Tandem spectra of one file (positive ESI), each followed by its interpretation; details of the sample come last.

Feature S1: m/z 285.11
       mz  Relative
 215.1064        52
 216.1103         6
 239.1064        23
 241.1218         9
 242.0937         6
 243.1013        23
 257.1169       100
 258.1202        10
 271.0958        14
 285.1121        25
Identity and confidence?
Not annotated. It comes off at 3.6 min.

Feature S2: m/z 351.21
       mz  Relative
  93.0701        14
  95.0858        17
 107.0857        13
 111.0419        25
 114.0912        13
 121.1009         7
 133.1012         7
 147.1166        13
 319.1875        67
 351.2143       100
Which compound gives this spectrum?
By mass alone: 147.1166 C11H15+, 133.1012 C10H13+, 121.1009 C9H13+, 107.0857 C8H11+, 95.0858 C7H11+, 93.0701 C7H9+. It comes off at 3.6 min.

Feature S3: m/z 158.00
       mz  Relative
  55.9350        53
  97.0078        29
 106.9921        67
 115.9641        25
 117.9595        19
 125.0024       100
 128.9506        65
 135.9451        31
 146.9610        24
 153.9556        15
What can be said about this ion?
Reads as inorganic or metal-containing ion. It comes off at 3.7 min.

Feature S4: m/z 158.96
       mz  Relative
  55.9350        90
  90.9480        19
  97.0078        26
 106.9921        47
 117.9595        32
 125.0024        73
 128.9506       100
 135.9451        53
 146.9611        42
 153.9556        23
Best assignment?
Reads as inorganic or metal-containing ion. It comes off at 3.7 min.

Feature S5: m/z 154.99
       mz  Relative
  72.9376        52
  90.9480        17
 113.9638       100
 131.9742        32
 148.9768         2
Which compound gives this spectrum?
Reads as inorganic or metal-containing ion. It comes off at 3.7 min.

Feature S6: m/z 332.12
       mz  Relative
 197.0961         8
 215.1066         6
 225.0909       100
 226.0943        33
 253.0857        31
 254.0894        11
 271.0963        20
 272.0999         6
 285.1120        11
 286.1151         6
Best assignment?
Best ion formula, uncertain: C18H19O6+. The selected precursor is its M+1 isotope peak. It comes off at 3.7 min.

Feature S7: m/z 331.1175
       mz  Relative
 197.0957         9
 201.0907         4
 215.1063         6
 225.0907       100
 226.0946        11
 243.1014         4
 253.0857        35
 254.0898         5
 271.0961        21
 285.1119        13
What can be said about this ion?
No confident match or formula. It comes off at 3.7 min.

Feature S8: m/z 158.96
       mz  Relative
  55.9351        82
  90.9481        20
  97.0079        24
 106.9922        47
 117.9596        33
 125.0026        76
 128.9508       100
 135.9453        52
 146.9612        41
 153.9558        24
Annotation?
Reads as inorganic or metal-containing ion. It comes off at 3.7 min.

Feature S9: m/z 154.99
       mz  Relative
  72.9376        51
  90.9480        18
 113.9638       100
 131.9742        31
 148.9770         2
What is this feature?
Reads as inorganic or metal-containing ion. It comes off at 3.8 min.

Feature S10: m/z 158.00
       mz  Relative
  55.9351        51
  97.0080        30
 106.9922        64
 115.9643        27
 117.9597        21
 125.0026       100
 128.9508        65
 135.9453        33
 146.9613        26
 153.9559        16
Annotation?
Reads as inorganic or metal-containing ion. It comes off at 3.8 min.

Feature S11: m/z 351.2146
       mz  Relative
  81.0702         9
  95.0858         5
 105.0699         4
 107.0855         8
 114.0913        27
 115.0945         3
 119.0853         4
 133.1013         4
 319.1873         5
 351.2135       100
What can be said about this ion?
By mass alone: 133.1013 C10H13+, 119.0853 C9H11+, 107.0855 C8H11+, 105.0699 C8H9+, 95.0858 C7H11+, 81.0702 C6H9+. It comes off at 3.8 min.

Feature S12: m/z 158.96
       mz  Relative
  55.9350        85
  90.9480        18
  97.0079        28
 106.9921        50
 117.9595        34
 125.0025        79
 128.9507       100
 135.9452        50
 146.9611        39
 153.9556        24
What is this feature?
Reads as inorganic or metal-containing ion. It comes off at 3.8 min.

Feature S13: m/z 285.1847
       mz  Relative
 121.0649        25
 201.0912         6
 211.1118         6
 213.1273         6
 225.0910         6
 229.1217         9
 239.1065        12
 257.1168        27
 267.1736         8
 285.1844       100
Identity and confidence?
Not annotated. It comes off at 3.8 min.

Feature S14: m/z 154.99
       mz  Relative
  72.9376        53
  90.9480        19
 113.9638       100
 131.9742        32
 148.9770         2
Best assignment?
Reads as inorganic or metal-containing ion. It comes off at 3.8 min.

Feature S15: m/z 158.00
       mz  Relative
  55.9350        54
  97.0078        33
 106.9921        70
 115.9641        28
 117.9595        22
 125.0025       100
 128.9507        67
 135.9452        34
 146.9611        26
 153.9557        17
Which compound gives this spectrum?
Reads as inorganic or metal-containing ion. It comes off at 3.8 min.

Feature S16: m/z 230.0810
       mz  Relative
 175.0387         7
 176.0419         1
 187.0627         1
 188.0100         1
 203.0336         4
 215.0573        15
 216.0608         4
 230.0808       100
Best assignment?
Unassigned. It comes off at 3.8 min.

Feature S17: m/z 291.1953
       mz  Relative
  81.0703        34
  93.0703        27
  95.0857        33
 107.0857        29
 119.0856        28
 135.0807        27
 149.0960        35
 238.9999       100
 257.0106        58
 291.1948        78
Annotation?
By mass alone: 119.0856 C9H11+, 107.0857 C8H11+, 95.0857 C7H11+, 93.0703 C7H9+, 81.0703 C6H9+. It comes off at 3.8 min.

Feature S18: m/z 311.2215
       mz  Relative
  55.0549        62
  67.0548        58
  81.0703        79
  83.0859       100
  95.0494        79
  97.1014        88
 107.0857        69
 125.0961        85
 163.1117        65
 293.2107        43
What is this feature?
By mass alone: 107.0857 C8H11+, 97.1014 C7H13+, 83.0859 C6H11+, 81.0703 C6H9+, 67.0548 C5H7+, 55.0549 C4H7+. It comes off at 3.9 min.

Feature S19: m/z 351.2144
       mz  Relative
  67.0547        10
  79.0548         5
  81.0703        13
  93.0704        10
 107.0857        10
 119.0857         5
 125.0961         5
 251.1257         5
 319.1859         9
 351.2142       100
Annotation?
By mass alone: 119.0857 C9H11+, 107.0857 C8H11+, 93.0704 C7H9+, 81.0703 C6H9+, 79.0548 C6H7+, 67.0547 C5H7+. It comes off at 3.9 min.

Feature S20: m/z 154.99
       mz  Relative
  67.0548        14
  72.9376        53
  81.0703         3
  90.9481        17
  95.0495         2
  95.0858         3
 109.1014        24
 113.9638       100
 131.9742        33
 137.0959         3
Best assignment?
Reads as inorganic or metal-containing ion. It comes off at 3.9 min.

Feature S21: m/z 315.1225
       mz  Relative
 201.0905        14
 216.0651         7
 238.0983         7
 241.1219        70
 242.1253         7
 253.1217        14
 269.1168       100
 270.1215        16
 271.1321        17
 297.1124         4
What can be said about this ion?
No confident match or formula. It comes off at 3.9 min.

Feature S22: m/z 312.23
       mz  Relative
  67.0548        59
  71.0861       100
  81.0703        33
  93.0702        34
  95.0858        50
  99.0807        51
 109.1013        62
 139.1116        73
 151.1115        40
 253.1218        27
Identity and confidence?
By mass alone: 109.1013 C8H13+, 95.0858 C7H11+, 93.0702 C7H9+, 81.0703 C6H9+, 71.0861 C5H11+, 67.0548 C5H7+. It comes off at 3.9 min.

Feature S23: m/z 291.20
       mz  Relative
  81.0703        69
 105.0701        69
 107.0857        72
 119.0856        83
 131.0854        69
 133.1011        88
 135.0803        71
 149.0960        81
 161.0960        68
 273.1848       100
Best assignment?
By mass alone: 81.0703 C6H9+. It comes off at 3.9 min.

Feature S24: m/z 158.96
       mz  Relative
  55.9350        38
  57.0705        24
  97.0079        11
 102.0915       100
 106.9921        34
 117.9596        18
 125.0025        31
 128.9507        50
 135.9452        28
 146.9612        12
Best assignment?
Reads as inorganic or metal-containing ion. It comes off at 3.9 min.

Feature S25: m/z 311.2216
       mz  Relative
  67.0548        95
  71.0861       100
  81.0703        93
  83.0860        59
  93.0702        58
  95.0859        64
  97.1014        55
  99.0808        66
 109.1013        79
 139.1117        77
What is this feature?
By mass alone: 109.1013 C8H13+, 99.0808 C6H11O+, 97.1014 C7H13+, 95.0859 C7H11+, 93.0702 C7H9+, 83.0860 C6H11+, 81.0703 C6H9+, 71.0861 C5H11+, 67.0548 C5H7+. It comes off at 3.9 min.

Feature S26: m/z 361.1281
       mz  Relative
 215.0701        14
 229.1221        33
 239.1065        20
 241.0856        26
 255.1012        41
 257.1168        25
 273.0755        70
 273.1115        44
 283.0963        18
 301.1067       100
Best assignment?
Unknown. It comes off at 3.9 min.

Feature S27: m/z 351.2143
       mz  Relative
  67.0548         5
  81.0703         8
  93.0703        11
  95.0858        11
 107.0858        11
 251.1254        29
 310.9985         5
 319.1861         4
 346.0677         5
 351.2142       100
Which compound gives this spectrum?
By mass alone: 107.0858 C8H11+, 95.0858 C7H11+, 93.0703 C7H9+, 81.0703 C6H9+, 67.0548 C5H7+. It comes off at 3.9 min.

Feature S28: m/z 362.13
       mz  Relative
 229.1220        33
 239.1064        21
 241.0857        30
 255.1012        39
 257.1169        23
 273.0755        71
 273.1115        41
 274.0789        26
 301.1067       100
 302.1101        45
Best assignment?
Best ion formula, uncertain: C19H21O7+. The selected precursor is its M+1 isotope peak. It comes off at 3.9 min.

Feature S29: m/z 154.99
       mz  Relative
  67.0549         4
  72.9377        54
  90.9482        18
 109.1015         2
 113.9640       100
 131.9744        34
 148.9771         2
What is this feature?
Reads as inorganic or metal-containing ion. It comes off at 4.0 min.

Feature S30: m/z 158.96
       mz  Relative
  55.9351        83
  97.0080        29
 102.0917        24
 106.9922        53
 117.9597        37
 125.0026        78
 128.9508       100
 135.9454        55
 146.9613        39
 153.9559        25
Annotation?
Reads as inorganic or metal-containing ion. It comes off at 4.0 min.

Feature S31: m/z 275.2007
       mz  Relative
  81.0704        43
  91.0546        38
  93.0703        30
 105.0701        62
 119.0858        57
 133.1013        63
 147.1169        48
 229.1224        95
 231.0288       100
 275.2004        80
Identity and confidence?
By mass alone: 147.1169 C11H15+, 133.1013 C10H13+, 119.0858 C9H11+, 105.0701 C8H9+, 93.0703 C7H9+, 91.0546 C7H7+, 81.0704 C6H9+. Commonly read as 91.0546 (benzyl or tropylium), though other structures fit. It comes off at 4.0 min.

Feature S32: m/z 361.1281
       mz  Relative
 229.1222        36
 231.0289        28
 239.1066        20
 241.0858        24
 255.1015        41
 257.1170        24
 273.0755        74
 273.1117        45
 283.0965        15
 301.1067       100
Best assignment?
Not annotated. It comes off at 4.0 min.

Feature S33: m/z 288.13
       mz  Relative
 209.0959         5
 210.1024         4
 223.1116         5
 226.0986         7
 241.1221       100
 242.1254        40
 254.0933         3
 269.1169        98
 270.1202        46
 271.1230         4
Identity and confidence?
Best ion formula, uncertain: C17H19O4+. The selected precursor is its M+1 isotope peak. It comes off at 4.0 min.

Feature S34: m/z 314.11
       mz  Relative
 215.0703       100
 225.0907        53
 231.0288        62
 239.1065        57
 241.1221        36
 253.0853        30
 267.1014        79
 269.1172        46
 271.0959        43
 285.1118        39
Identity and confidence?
Ion C18H17O5+, likely [M+H]+ of C18H16O5; structure open. The selected precursor is its M+1 isotope peak. It comes off at 4.0 min.

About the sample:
Organism: Euphorbiaceae
Mass spectrometer: Q-Exactive Plus
Preparation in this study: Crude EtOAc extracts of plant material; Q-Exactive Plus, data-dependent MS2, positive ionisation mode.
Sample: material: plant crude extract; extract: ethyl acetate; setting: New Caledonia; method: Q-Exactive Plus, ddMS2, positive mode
Title: New Caledonian Euphorbiaceae part1
Repository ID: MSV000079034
